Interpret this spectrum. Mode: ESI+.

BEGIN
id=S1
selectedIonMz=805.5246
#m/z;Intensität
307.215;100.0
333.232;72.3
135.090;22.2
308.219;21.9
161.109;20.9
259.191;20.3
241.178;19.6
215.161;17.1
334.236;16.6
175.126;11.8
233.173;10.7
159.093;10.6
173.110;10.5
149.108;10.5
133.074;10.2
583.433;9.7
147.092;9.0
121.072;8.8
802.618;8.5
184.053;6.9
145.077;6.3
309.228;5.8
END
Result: No confident formula. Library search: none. Retention time: 8.5 min.

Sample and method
Species: Sarcophyton glaucum
Mass spectrometer: maXis
Method: C18 reverse phase, ESI positive, maXis
Material: soft coral tissue, dried
Genotype: clade D
Extract: dichloromethane-methanol (1:1)
Latitude and longitude as deposited: 7.27 N, 134.53 E
Title: Sarcophyton coral samples from Palau
Keywords: coral
